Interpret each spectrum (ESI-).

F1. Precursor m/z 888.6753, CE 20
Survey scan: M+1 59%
- >60%: 842.675 [C48H92NO10- loss of CH2O2]
- 25-60%: 438.401 [C27H52NO3-]; 680.625 [C42H82NO5-]; 843.688
- 5-25%: 122.154; 163.049; 181.985; 282.236; 352.309; 638.778; 687.104; 782.779; 843.612
The ion is C49H94NO12-. Class: Sphingolipids. This scan alone may not settle the call. (p = 0.98). Elutes at 316 s.

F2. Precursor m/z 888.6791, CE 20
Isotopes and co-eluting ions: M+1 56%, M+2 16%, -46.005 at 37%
- >60%: 842.676 [C48H92NO10- loss of CH2O2]
- 25-60%: 843.669; 844.115
- 5-25%: 296.856; 439.404; 662.606 [C42H80NO4-]; 844.692 [C48H94NO10- loss of CO2]; 856.596; 880.663
- <5%: 101.032; 161.044; 179.051; 215.773; 225.258 [C16H33-]; 384.354; 385.364; 438.394 [C27H52NO3-]; 556.638; 573.579; 663.648; 872.587; 882.611
Tentative composition C49H94NO12-. (p = 0.70). Elutes at 316 s.

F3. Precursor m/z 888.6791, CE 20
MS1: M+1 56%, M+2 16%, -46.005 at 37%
- >60%: 382.362; 680.593 [C41H78NO6-]; 843.665 [C48H91O11- loss of CH3NO]; 844.655 [C47H90NO11- loss of C2H4O]
- 25-60%: 147.955; 438.352; 842.639 [C47H88NO11- loss of C2H6O]; 842.687
Tentative composition C49H94NO12-. (p = 0.59). Elutes at 316 s.

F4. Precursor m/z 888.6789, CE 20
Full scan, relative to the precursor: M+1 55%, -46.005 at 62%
- >60%: 842.664; 843.688
- 25-60%: 844.683 [C48H94NO10- loss of CO2]
- 5-25%: 101.023 [C4H5O3-]; 119.040; 279.236 [C18H31O2-]; 383.348; 438.398 [C27H52NO3-]
- <5%: 143.036; 179.057; 194.175; 367.346; 438.353; 439.402; 639.735; 664.586; 681.610; 699.943; 730.531; 847.551
The ion is C49H94NO12-. Class: Sphingolipids. (p = 1.00). Elutes at 317 s.

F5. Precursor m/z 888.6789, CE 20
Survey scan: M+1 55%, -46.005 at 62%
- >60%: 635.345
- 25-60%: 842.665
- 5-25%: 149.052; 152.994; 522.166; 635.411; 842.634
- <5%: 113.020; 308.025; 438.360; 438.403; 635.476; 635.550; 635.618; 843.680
The ion is C49H94NO12-. This scan alone may not settle the call. Much of the strong signal is not assigned to this ion. Elutes at 317 s.

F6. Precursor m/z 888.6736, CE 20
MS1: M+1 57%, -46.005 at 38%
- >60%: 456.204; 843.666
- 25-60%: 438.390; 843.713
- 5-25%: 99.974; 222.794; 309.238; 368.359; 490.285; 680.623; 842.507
The ion is C49H94NO12-. This scan alone may not settle the call. Elutes at 317 s.

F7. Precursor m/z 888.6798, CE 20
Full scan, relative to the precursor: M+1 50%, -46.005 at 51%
- >60%: 842.675 [C48H92NO10- loss of CH2O2]; 843.673
- 5-25%: 101.028; 113.029; 438.388; 844.684 [C48H94NO10- loss of CO2]; 845.688
- <5%: 179.046; 408.393; 436.479; 463.175; 478.993; 554.316 [C25H48NO12-]; 588.476; 630.465; 841.241; 843.327
The ion is C49H94NO12-. Class: Sphingolipids. (p = 1.00). Elutes at 318 s.

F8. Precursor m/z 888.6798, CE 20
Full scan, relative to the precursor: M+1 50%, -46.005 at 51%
- >60%: 842.671 [C48H92NO10- loss of CH2O2]; 843.679
- 25-60%: 140.947; 576.097; 662.613 [C42H80NO4-]; 844.677
- 5-25%: 190.862; 191.023; 364.783; 426.024; 438.407; 439.399 [C31H51O-]; 680.603
Tentative composition C49H94NO12-. (p = 0.79). Elutes at 318 s.

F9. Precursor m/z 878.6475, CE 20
- >60%: 842.638 [C48H89ClNO8- loss of 2 H2O]; 842.687; 843.673; 878.653 [C48H93ClNO10- precursor]
- 25-60%: 438.395 [C27H52NO3-]
- 5-25%: 101.028; 119.038; 131.033; 143.030; 179.042; 179.065 [C11H12Cl-]; 338.362; 439.392 [C31H51O-]; 486.408 [C29H57ClNO2-]; 664.601 [C45H78NO2-]; 680.644; 758.484; 844.679
- <5%: 255.062 [C9H16ClO6-]; 412.504; 438.365; 835.496
Probably HexCer 42:1;O4, C48H93NO10, as [M+Cl]-. This ion alone may not settle the call. (p = 0.83). Elutes at 319 s.

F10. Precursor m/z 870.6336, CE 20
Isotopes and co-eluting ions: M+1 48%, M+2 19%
- >60%: 367.359 [C24H47O2-]; 870.632 [C48H89NO10P- precursor]
- 25-60%: 503.351 [C27H52O6P-]; 504.362 [C30H51NO3P-]; 783.587; 784.594; 825.662
- 5-25%: 149.043; 152.986; 152.996 [C3H6O5P-]; 279.231 [C18H31O2-]; 288.878; 368.360; 369.367; 415.219; 433.237; 462.760; 521.354 [C30H49O7-]; 824.668
- <5%: 273.961; 644.604 [C42H78NO3-]; 780.068
Likely formula C48H90NO10P ([M-H]-, ion C48H89NO10P-). Class: Glycerophospholipids. This scan alone may not settle the call. (p = 0.91). Elutes at 325 s.

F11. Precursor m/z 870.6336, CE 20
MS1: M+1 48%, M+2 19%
- >60%: 367.357 [C24H47O2-]; 783.586; 870.625 [C48H89NO10P- precursor]
- 25-60%: 150.975; 152.994; 279.233 [C18H31O2-]; 368.364; 503.350 [C27H52O6P-]; 784.597; 784.740
- 5-25%: 152.986; 280.239; 415.231; 504.355; 505.360 [C30H49O6-]; 521.356; 825.705
- <5%: 369.353 [C27H45-]; 522.364; 797.681; 801.817; 826.652
Probably PS 42:2, C48H90NO10P, as [M-H]-. (p = 0.76). Elutes at 325 s.

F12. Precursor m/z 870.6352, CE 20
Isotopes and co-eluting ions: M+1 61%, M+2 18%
- >60%: 367.356 [C24H47O2-]; 783.606
- 25-60%: 152.993; 503.353 [C27H52O6P-]; 784.590; 824.657
- 5-25%: 279.231 [C18H31O2-]; 368.364; 415.228; 487.157; 521.381; 579.157; 785.619; 826.680
- <5%: 369.376; 504.350; 521.348 [C30H49O7-]; 522.356; 523.390; 743.653; 771.015; 825.643
Probably PS 42:2, C48H90NO10P, as [M-H]-. This scan alone may not settle the call. (p = 0.87). Elutes at 325 s.

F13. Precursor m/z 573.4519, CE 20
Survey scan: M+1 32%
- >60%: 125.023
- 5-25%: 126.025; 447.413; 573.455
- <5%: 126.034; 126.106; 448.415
Tentative composition C36H61O5-. This scan alone may not settle the call. Much of the strong signal is not assigned to this ion. Elutes at 327 s.

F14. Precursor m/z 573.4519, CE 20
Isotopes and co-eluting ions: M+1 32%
- >60%: 125.024 [C6H5O3-]
- 5-25%: 447.419 [C30H55O2- loss of C6H6O3]; 448.423; 573.446
- <5%: 126.026; 149.017; 167.034
[M-H]- of C36H62O5; a weak lead is 2-heptacosyl-2,5,7-trihydroxy-3H-chromen-4-one, CCCCCCCCCCCCCCCCCCCCCCCCCCCC1(O)CC(=O)c2c(O)cc(O)cc2O1 or something close to it. (p = 0.66). Elutes at 327 s.
Candidates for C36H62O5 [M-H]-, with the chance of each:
  2-heptacosyl-2,5,7-trihydroxy-3H-chromen-4-one, CCCCCCCCCCCCCCCCCCCCCCCCCCCC1(O)CC(=O)c2c(O)cc(O)cc2O1, p=66%
  not listed, p=34%

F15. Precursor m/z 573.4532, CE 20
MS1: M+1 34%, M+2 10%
- >60%: 125.025 [C6H5O3-]
- 25-60%: 125.018
- 5-25%: 125.066; 126.028; 167.032; 447.426 [C30H55O2- loss of C6H6O3]; 448.419; 555.420; 573.461 [C36H61O5- precursor]
- <5%: 126.018; 126.037
Tentative composition C36H61O5-. This scan alone may not settle the call. (p = 0.82). Elutes at 328 s.

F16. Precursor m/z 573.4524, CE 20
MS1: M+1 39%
- >60%: 125.024 [C6H5O3-]
- 25-60%: 447.426 [C30H55O2- loss of C6H6O3]
- 5-25%: 126.028; 448.412
- <5%: 149.023; 569.552
[M-H]- of C36H62O5; a weak lead is 2-heptacosyl-2,5,7-trihydroxy-3H-chromen-4-one, CCCCCCCCCCCCCCCCCCCCCCCCCCCC1(O)CC(=O)c2c(O)cc(O)cc2O1 or something close to it. (p = 0.65). Elutes at 328 s.
Candidates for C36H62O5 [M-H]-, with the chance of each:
  2-heptacosyl-2,5,7-trihydroxy-3H-chromen-4-one, CCCCCCCCCCCCCCCCCCCCCCCCCCCC1(O)CC(=O)c2c(O)cc(O)cc2O1, p=65%
  not listed, p=35%

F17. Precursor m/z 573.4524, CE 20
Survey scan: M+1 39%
- >60%: 125.024 [C6H5O3-]
- 5-25%: 126.028; 447.421 [C30H55O2- loss of C6H6O3]; 573.459 [C36H61O5- precursor]
- <5%: 149.025; 167.043; 275.009; 339.340; 447.397; 449.431
[M-H]- of C36H62O5; a weak lead is 2-heptacosyl-2,5,7-trihydroxy-3H-chromen-4-one, CCCCCCCCCCCCCCCCCCCCCCCCCCCC1(O)CC(=O)c2c(O)cc(O)cc2O1 or something close to it. (p = 0.65). Elutes at 329 s.
Candidates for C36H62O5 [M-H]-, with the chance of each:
  2-heptacosyl-2,5,7-trihydroxy-3H-chromen-4-one, CCCCCCCCCCCCCCCCCCCCCCCCCCCC1(O)CC(=O)c2c(O)cc(O)cc2O1, p=65%
  not listed, p=35%

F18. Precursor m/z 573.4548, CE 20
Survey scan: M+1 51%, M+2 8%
- >60%: 125.024 [C6H5O3-]
- 5-25%: 126.028; 149.020; 447.421 [C30H55O2- loss of C6H6O3]; 448.430
- <5%: 107.013; 123.039; 127.035; 149.032; 167.031; 448.401
[M-H]- of C36H62O5; a weak lead is 2-heptacosyl-2,5,7-trihydroxy-3H-chromen-4-one, CCCCCCCCCCCCCCCCCCCCCCCCCCCC1(O)CC(=O)c2c(O)cc(O)cc2O1 or something close to it. (p = 0.65). Elutes at 329 s.
Candidates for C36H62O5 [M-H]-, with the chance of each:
  2-heptacosyl-2,5,7-trihydroxy-3H-chromen-4-one, CCCCCCCCCCCCCCCCCCCCCCCCCCCC1(O)CC(=O)c2c(O)cc(O)cc2O1, p=65%
  not listed, p=35%

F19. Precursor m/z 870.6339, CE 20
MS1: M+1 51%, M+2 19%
- >60%: 367.362 [C24H47O2-]; 783.600; 870.622 [C48H89NO10P- precursor]
- 25-60%: 503.350 [C27H52O6P-]; 521.361 [C27H54O7P-]
- 5-25%: 101.022; 152.995 [C3H6O5P-]; 279.220 [C14H31O5-]; 279.240; 361.936; 368.348; 368.376; 504.333; 784.582; 785.614
- <5%: 280.221; 369.366; 417.229; 506.345; 522.341; 754.537; 784.502
Probably PS 42:2, C48H90NO10P, as [M-H]-. (p = 0.76). Elutes at 329 s.

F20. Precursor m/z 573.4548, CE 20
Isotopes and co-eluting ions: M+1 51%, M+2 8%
- >60%: 125.025 [C6H5O3-]
- 5-25%: 125.112; 447.420 [C30H55O2- loss of C6H6O3]; 448.419; 573.455 [C36H61O5- precursor]
- <5%: 126.018; 178.845
[M-H]- of C36H62O5; a weak lead is 2-heptacosyl-2,5,7-trihydroxy-3H-chromen-4-one, CCCCCCCCCCCCCCCCCCCCCCCCCCCC1(O)CC(=O)c2c(O)cc(O)cc2O1 or something close to it. (p = 0.64). Elutes at 329 s.
Candidates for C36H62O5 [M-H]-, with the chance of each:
  2-heptacosyl-2,5,7-trihydroxy-3H-chromen-4-one, CCCCCCCCCCCCCCCCCCCCCCCCCCCC1(O)CC(=O)c2c(O)cc(O)cc2O1, p=64%
  not listed, p=36%

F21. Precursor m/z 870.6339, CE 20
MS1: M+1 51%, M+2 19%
- >60%: 367.359 [C24H47O2-]; 503.352 [C27H52O6P-]; 870.628 [C48H89NO10P- precursor]
- 25-60%: 521.376; 521.506 [C38H65-]; 783.585
- 5-25%: 152.994; 279.233 [C18H31O2-]; 368.363; 369.366; 383.366 [C28H47-]; 415.225; 504.332; 504.370 [C30H50NO5-]; 505.341; 521.348 [C30H49O7-]; 522.360 [C26H53NO7P-]; 644.601 [C42H78NO3-]; 646.618 [C42H80NO3-]; 784.728; 813.750
- <5%: 784.598
Probably PS 42:2, C48H90NO10P, as [M-H]-. (p = 0.76). Elutes at 330 s.

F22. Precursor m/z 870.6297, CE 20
- >60%: 367.359 [C24H47O2-]; 783.589
- 25-60%: 368.372; 503.353 [C27H52O6P-]; 521.349 [C30H49O7-]; 870.619 [C48H89NO10P- precursor]
- 5-25%: 152.994; 153.008; 171.016; 279.228; 369.358; 415.229; 504.361; 784.602; 868.759; 868.868; 869.111
- <5%: 193.875; 214.840; 383.351 [C24H47O3-]; 522.350; 749.213
Probably PS 42:2, C48H90NO10P, as [M-H]-. (p = 0.76). Elutes at 330 s.

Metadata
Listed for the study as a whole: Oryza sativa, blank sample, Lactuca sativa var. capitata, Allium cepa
Mass spectrometer: Waters Xevo G2 Q-Tof
Sample: tissue: pericarp; organism: Ananas comosus
Title: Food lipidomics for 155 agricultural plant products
